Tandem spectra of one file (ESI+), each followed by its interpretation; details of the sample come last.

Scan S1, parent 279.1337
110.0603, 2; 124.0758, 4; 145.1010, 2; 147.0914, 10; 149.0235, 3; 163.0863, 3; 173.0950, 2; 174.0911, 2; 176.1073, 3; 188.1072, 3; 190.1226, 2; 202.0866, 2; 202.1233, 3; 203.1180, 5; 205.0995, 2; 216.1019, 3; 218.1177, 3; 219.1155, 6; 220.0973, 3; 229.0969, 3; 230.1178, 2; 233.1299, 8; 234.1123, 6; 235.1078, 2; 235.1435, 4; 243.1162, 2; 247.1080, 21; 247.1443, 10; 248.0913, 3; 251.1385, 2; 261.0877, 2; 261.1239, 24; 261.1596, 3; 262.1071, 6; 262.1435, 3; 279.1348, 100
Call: Ion C14H19N2O4+, likely [M+H]+ of C14H18N2O4; structure open. Observed at 3.2 min.
Assigned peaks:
  110.0603 C6H8NO+
  124.0758 C7H10NO+
  145.1010 C11H13+
  147.0914 C9H11N2+
  149.0235 C8H5O3+
  163.0863 C9H11N2O+
  174.0911 C11H12NO+
  176.1073 C11H14NO+
  188.1072 C12H14NO+
  190.1226 C12H16NO+
  202.0866 C12H12NO2+
  202.1233 C13H16NO+
  203.1180 C12H15N2O+
  216.1019 C13H14NO2+
  218.1177 C13H16NO2+
  220.0973 C12H14NO3+
  229.0969 C13H13N2O2+
  233.1299 C13H17N2O2+
  234.1123 C13H16NO3+
  235.1078 C12H15N2O3+
  247.1080 C13H15N2O3+
  261.1239 C14H17N2O3+
  262.1071 C14H16NO4+
  279.1348 precursor

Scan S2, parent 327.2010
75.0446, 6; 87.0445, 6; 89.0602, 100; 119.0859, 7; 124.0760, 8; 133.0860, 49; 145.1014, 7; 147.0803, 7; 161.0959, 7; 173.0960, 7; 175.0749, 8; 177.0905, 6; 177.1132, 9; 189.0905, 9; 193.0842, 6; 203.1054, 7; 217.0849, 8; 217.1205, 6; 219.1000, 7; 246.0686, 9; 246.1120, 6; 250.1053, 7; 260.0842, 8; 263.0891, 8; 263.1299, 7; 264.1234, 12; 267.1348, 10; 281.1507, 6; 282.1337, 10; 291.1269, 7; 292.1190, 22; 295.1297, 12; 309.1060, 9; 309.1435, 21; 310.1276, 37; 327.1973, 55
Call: Low-mass fragments fit 133.0860 C6H13O3+, 124.0760 C7H10NO+, 119.0859 C9H11+, 89.0602 C4H9O2+, 87.0445 C4H7O2+, 75.0446 C3H7O2+. Often a marker: 133.0860 (polyethylene glycol unit), 89.0602 (polyethylene glycol unit); isomers are possible. No formula scored well. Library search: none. Observed at 3.2 min.

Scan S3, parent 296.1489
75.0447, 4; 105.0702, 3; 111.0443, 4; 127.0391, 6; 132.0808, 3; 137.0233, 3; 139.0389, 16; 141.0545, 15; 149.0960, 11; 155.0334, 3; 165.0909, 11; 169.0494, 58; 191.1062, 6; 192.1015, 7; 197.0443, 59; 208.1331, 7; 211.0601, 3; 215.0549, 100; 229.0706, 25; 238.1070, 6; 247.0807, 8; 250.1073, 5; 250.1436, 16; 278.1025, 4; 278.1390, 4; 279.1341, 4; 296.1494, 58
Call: Ion C15H22NO5+, likely [M+H]+ of C15H21NO5; structure open. Observed at 3.2 min.
Assigned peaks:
  75.0447 C3H7O2+
  111.0443 C6H7O2+
  127.0391 C6H7O3+
  139.0389 C7H7O3+
  141.0545 C7H9O3+
  149.0960 C10H13O+
  165.0909 C10H13O2+
  169.0494 C8H9O4+
  191.1062 C12H15O2+
  192.1015 C11H14NO2+
  197.0443 C9H9O5+
  208.1331 C12H18NO2+
  238.1070 C12H16NO4+
  250.1073 C13H16NO4+
  250.1436 C14H20NO3+
  278.1390 C15H20NO4+
  296.1494 precursor

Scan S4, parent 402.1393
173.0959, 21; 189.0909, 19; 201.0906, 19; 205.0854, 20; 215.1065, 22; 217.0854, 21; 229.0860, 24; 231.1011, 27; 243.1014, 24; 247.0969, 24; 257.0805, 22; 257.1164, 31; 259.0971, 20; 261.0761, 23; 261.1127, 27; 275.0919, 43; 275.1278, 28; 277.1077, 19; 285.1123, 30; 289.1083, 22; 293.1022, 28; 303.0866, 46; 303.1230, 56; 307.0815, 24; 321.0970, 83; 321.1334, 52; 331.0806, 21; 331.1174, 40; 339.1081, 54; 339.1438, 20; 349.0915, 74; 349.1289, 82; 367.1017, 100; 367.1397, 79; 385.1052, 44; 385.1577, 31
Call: Ion C17H24NO10+, likely [M+NH4]+ of C17H20O10; structure open. Observed at 3.1 min.
Assigned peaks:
  173.0959 C12H13O+
  189.0909 C12H13O2+
  201.0906 C13H13O2+
  215.1065 C14H15O2+
  229.0860 C14H13O3+
  243.1014 C15H15O3+
  247.0969 C14H15O4+
  257.0805 C15H13O4+
  259.0971 C15H15O4+
  261.0761 C14H13O5+
  261.1127 C15H17O4+
  275.0919 C15H15O5+
  275.1278 C16H19O4+
  277.1077 C15H17O5+
  289.1083 C16H17O5+
  293.1022 C15H17O6+
  303.0866 C16H15O6+
  307.0815 C15H15O7+
  321.0970 C16H17O7+
  339.1081 C16H19O8+
  349.0915 C17H17O8+

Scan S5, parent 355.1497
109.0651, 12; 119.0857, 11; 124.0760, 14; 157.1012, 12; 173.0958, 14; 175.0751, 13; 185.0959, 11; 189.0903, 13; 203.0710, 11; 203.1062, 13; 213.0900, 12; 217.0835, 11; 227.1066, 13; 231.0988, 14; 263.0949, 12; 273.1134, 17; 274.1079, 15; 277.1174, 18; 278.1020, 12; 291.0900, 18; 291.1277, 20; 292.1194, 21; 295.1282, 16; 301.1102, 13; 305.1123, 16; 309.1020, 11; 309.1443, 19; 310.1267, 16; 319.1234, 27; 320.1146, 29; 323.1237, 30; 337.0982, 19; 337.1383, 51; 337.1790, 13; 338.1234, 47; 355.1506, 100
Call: Composition C16H23N2O7+; not identified further. This ion alone may not settle the call. Observed at 3.0 min.
Assigned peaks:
  109.0651 C7H9O+
  119.0857 C9H11+
  124.0760 C7H10NO+
  157.1012 C12H13+
  173.0958 C12H13O+
  175.0751 C11H11O2+
  185.0959 C13H13O+
  203.0710 C12H11O3+
  203.1062 C13H15O2+
  227.1066 C15H15O2+
  231.0988 C9H15N2O5+
  274.1079 C15H16NO4+
  278.1020 C14H16NO5+
  292.1194 C15H18NO5+
  309.1443 C15H21N2O5+
  320.1146 C16H18NO6+
  323.1237 C15H19N2O6+
  338.1234 C16H20NO7+
  355.1506 precursor

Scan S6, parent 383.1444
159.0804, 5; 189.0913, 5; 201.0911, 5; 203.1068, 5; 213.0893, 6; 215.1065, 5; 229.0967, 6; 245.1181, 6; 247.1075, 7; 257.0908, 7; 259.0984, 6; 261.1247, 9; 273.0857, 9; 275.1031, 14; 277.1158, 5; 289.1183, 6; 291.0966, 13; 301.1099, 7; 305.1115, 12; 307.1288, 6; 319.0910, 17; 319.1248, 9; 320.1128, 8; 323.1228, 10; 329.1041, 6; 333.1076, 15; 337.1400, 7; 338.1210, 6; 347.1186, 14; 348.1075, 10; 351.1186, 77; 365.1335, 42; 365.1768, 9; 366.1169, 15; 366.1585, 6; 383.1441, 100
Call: Ion C17H23N2O8+, likely [M+H]+ of C17H22N2O8; structure open. Observed at 2.9 min.

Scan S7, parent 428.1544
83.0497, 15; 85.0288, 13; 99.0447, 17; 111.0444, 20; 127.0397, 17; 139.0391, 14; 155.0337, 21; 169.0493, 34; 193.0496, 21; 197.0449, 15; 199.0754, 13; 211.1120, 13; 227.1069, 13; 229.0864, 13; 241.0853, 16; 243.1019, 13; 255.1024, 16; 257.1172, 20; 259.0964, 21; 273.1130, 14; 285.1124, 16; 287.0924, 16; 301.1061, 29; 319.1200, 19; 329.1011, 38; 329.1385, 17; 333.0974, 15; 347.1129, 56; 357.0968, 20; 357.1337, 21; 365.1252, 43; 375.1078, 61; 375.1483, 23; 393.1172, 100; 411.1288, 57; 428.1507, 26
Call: Ion C19H26NO10+, likely [M+NH4]+ of C19H22O10; structure open. Observed at 2.9 min.
Assigned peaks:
  83.0497 C5H7O+
  85.0288 C4H5O2+
  99.0447 C5H7O2+
  111.0444 C6H7O2+
  127.0397 C6H7O3+
  139.0391 C7H7O3+
  155.0337 C7H7O4+
  169.0493 C8H9O4+
  193.0496 C10H9O4+
  197.0449 C9H9O5+
  199.0754 C13H11O2+
  211.1120 C15H15O+
  227.1069 C15H15O2+
  229.0864 C14H13O3+
  243.1019 C15H15O3+
  255.1024 C16H15O3+
  257.1172 C16H17O3+
  259.0964 C15H15O4+
  273.1130 C16H17O4+
  285.1124 C17H17O4+
  287.0924 C16H15O5+
  333.0974 C17H17O7+
  347.1129 C18H19O7+
  357.0968 C19H17O7+
  375.1078 C19H19O8+
  411.1288 C19H23O10+

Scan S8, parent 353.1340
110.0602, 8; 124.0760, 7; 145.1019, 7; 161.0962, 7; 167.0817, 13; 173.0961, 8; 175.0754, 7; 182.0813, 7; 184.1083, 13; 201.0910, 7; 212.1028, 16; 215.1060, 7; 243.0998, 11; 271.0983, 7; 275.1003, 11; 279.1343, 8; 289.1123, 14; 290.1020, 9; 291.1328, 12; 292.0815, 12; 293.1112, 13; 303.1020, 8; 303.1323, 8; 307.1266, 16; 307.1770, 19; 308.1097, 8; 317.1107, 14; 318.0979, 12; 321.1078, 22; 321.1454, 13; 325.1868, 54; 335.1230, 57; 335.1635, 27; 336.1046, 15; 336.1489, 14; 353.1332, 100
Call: Tentative composition C16H21N2O7+. A better scan would help confirm this. Observed at 2.9 min.

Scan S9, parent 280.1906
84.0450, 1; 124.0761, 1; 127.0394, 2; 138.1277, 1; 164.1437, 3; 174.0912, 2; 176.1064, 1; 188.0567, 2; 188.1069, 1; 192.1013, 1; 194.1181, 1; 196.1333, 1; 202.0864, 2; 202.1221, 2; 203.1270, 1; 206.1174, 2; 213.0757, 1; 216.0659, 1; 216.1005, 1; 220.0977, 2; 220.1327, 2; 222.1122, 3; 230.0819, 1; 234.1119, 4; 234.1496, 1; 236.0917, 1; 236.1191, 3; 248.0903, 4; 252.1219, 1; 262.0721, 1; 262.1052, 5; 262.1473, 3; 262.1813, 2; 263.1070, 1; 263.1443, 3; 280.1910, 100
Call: Tentative composition C16H26NO3+. This spectrum alone may not be enough to confirm it. Observed at 2.8 min.

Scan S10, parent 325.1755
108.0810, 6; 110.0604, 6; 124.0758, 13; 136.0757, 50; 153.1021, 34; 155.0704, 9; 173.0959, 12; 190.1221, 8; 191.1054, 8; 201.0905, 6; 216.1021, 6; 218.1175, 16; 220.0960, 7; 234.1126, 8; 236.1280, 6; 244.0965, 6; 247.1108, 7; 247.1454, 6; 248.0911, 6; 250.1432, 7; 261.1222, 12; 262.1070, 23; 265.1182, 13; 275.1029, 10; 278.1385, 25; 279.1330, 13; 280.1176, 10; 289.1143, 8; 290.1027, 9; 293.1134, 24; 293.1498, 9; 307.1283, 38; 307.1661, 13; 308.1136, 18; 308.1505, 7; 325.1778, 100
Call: Tentative composition C16H25N2O5+. Observed at 3.1 min.
Assigned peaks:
  108.0810 C7H10N+
  110.0604 C6H8NO+
  124.0758 C7H10NO+
  136.0757 C8H10NO+
  153.1021 C8H13N2O+
  155.0704 C8H11O3+
  173.0959 C12H13O+
  190.1221 C12H16NO+
  201.0905 C13H13O2+
  216.1021 C13H14NO2+
  218.1175 C13H16NO2+
  234.1126 C13H16NO3+
  236.1280 C13H18NO3+
  244.0965 C14H14NO3+
  247.1454 C14H19N2O2+
  265.1182 C13H17N2O4+
  278.1385 C15H20NO4+
  293.1498 C15H21N2O4+
  307.1661 C16H23N2O4+
  308.1505 C16H22NO5+
  325.1778 precursor

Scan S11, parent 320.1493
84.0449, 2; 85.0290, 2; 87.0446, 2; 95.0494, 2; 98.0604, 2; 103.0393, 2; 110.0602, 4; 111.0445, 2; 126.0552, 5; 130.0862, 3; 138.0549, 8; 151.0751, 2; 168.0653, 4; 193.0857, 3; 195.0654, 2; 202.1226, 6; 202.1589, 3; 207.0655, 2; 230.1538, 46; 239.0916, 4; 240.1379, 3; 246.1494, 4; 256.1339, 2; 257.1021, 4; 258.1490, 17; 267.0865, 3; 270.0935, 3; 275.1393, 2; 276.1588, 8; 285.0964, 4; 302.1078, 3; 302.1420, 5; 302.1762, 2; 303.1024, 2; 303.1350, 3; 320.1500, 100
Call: Ion C17H22NO5+, likely [M+H]+ of C17H21NO5; structure open. Observed at 2.8 min.
Assigned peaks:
  84.0449 C4H6NO+
  85.0290 C4H5O2+
  87.0446 C4H7O2+
  95.0494 C6H7O+
  98.0604 C5H8NO+
  103.0393 C4H7O3+
  110.0602 C6H8NO+
  126.0552 C6H8NO2+
  130.0862 C6H12NO2+
  138.0549 C7H8NO2+
  168.0653 C8H10NO3+
  193.0857 C11H13O3+
  195.0654 C10H11O4+
  202.1226 C13H16NO+
  202.1589 C14H20N+
  207.0655 C11H11O4+
  230.1538 C15H20NO+
  239.0916 C12H15O5+
  240.1379 C16H18NO+
  246.1494 C15H20NO2+
  256.1339 C16H18NO2+
  258.1490 C16H20NO2+
  320.1500 precursor

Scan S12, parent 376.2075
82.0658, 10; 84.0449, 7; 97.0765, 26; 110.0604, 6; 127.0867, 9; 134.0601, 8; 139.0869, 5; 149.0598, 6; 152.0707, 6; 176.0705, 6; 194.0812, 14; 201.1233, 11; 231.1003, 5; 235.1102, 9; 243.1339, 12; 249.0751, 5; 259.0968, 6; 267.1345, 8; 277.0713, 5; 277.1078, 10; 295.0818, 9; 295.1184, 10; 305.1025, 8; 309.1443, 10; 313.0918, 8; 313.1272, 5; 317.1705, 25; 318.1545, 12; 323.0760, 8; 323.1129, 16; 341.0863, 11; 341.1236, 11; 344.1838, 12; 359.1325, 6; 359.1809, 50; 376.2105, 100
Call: Neutral losses: NH3 to 359.1809. Formula candidates: C16H30N3O7+ (60% of fragment height). Assuming C16H30N3O7+: fragment formulas: 359.1809 C16H27N2O7+, 318.1545 C14H24NO7+, 317.1705 C14H25N2O6+, 309.1443 C15H21N2O5+, 267.1345 C13H19N2O4+, 243.1339 C11H19N2O4+, 201.1233 C9H17N2O3+, 194.0812 C10H12NO3+, 176.0705 C10H10NO2+, 152.0707 C8H10NO2+, 149.0598 C9H9O2+, 139.0869 C7H11N2O+, 134.0601 C8H8NO+, 127.0867 C6H11N2O+, 110.0604 C6H8NO+, 97.0765 C5H9N2+, 84.0449 C4H6NO+, 82.0658 C5H8N+. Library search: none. Observed at 2.8 min.

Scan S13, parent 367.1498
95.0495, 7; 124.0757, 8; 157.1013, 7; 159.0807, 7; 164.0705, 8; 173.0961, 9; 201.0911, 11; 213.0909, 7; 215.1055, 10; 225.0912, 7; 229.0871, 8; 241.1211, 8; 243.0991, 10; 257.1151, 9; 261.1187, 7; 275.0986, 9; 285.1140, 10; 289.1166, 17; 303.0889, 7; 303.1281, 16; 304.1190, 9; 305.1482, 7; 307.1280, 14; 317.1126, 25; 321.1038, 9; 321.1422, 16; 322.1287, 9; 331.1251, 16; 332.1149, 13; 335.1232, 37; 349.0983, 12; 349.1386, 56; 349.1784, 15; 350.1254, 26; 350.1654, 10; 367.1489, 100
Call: Composition C17H23N2O7+; not identified further. A better scan would help confirm this. Observed at 3.2 min.

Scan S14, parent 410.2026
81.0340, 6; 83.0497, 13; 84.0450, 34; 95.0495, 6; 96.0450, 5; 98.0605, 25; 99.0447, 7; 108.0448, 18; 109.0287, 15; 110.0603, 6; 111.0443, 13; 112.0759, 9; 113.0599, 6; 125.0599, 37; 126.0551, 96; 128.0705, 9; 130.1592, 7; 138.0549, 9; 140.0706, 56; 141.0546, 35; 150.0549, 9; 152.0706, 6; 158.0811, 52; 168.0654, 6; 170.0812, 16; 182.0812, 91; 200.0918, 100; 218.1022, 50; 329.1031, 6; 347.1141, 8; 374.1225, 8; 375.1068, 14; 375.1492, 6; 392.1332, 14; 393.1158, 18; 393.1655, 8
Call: Low-mass fragments fit 170.0812 C8H12NO3+, 158.0811 C7H12NO3+, 152.0706 C8H10NO2+, 150.0549 C8H8NO2+, 141.0546 C7H9O3+, 140.0706 C7H10NO2+, 138.0549 C7H8NO2+, 130.1592 C8H20N+, 128.0705 C6H10NO2+, 126.0551 C6H8NO2+, 125.0599 C7H9O2+, 113.0599 C6H9O2+, 112.0759 C6H10NO+, 111.0443 C6H7O2+, 110.0603 C6H8NO+, 109.0287 C6H5O2+, 108.0448 C6H6NO+, 99.0447 C5H7O2+, 98.0605 C5H8NO+, 96.0450 C5H6NO+, 95.0495 C6H7O+, 84.0450 C4H6NO+, 83.0497 C5H7O+, 81.0340 C5H5O+. Often a marker: 84.0450 (glutamate or glutamine fragment); isomers are possible. Formula candidates: C17H32NO10+ (89% of fragment height). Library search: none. Observed at 3.0 min.

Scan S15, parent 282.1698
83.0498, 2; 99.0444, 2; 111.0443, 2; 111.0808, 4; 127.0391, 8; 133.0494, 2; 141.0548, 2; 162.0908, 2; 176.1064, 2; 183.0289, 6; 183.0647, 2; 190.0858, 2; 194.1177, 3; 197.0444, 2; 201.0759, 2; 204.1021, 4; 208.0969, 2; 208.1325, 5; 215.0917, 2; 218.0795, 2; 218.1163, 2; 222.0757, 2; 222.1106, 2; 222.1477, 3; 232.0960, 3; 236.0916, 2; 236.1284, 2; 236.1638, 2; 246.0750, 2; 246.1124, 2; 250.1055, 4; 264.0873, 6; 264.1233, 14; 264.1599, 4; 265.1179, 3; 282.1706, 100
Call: Tentative composition C15H24NO4+. Observed at 3.1 min.

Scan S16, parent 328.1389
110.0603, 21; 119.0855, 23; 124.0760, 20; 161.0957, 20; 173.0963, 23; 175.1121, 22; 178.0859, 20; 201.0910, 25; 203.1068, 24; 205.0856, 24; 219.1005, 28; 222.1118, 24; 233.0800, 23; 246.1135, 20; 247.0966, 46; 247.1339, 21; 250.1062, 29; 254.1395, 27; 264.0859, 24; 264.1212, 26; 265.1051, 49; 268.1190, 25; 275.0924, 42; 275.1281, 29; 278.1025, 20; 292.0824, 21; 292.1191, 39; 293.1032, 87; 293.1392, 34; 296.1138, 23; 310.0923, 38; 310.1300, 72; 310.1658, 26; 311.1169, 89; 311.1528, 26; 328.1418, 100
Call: Composition C15H22NO7+; not identified further. Observed at 3.1 min.
Assigned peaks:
  119.0855 C9H11+
  161.0957 C11H13O+
  173.0963 C12H13O+
  175.1121 C12H15O+
  178.0859 C10H12NO2+
  201.0910 C13H13O2+
  203.1068 C13H15O2+
  205.0856 C12H13O3+
  246.1135 C14H16NO3+
  247.0966 C14H15O4+
  254.1395 C13H20NO4+
  268.1190 C13H18NO5+
  275.0924 C15H15O5+
  278.1025 C14H16NO5+
  292.1191 C15H18NO5+
  293.1032 C15H17O6+
  296.1138 C14H18NO6+
  310.1300 C15H20NO6+
  328.1418 precursor

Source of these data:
Source given for the study: environmental samples
Acquired on: Q Exactive
Study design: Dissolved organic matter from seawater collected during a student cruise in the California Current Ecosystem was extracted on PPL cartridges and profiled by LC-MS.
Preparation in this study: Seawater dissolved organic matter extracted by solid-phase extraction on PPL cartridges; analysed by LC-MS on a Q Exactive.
Material: seawater dissolved organic matter
Setting: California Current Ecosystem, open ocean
Extract: solid-phase extraction, PPL cartridge
Title: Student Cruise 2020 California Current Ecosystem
Tags: DOM, Ocean, CCE
Accession: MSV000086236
